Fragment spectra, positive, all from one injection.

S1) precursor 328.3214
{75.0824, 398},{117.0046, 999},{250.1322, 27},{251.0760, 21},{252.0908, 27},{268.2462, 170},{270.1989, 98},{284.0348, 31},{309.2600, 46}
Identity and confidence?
Ion formula C20H42NO2+; adduct and structure open. Much of the strong signal is not assigned to this ion. Observed at 1895 s.

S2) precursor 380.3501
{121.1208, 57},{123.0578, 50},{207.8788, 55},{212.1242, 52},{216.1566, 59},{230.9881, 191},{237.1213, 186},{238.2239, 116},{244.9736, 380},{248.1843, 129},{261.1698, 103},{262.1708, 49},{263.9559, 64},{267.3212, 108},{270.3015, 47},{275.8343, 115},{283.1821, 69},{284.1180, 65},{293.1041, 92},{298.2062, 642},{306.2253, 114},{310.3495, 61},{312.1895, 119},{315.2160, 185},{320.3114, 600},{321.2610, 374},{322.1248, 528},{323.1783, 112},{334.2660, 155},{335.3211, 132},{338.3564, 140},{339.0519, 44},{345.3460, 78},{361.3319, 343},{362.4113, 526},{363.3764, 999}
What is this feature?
Ion formula probably C22H47NNaO2+. Another ion of the same compound would help confirm this. Much of the strong signal is not assigned to this ion. Observed at 1880 s.

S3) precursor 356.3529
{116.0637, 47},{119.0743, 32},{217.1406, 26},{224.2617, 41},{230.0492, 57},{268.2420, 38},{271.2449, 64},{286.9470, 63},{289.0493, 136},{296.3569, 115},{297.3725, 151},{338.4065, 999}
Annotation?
Ion formula probably C22H46NO2+. Much of the strong signal is not assigned to this ion. Observed at 1890 s.

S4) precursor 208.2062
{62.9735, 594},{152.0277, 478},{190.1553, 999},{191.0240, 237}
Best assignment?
Ion formula probably C14H26N+. Much of the strong signal is not assigned to this ion. Observed at 1894 s.

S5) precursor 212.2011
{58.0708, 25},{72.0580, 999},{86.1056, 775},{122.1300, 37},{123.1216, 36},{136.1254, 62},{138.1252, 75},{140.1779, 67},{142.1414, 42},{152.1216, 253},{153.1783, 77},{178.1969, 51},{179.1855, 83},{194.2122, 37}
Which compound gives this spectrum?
Ion formula probably C13H26NO+. This scan alone may not settle the call. Much of the strong signal is not assigned to this ion. Observed at 1879 s.

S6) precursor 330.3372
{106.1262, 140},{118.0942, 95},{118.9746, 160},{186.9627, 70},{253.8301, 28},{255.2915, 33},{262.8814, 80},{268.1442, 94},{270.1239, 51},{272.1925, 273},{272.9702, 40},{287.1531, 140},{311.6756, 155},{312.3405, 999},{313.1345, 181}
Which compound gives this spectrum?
Ion formula probably C20H44NO2+. This scan alone may not settle the call. Much of the strong signal is not assigned to this ion. Observed at 1890 s.

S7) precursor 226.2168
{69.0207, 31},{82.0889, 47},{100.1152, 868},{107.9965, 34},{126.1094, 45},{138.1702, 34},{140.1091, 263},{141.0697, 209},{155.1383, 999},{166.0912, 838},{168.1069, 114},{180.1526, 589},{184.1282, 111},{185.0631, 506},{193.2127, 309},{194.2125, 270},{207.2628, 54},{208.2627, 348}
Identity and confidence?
Ion formula probably C14H28NO+. This scan alone may not settle the call. Much of the strong signal is not assigned to this ion. Observed at 1879 s.

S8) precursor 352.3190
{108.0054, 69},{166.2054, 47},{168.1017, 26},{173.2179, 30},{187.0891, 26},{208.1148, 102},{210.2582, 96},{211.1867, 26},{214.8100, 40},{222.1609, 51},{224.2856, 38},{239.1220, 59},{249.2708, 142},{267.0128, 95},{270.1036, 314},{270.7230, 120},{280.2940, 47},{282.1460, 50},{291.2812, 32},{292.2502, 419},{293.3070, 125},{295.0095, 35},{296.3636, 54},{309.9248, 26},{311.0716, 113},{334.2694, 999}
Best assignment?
Ion formula probably C20H43NNaO2+. Another ion of the same compound would help confirm this. Much of the strong signal is not assigned to this ion. Observed at 1902 s.

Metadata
Sample origin: Homo sapiens
Mass spectrometer: LTQ Orbitrap Velos
This injection: time: 48 h; treatment: viral protein orf10 plasmid; material: cells; strain: HEK293T
Study: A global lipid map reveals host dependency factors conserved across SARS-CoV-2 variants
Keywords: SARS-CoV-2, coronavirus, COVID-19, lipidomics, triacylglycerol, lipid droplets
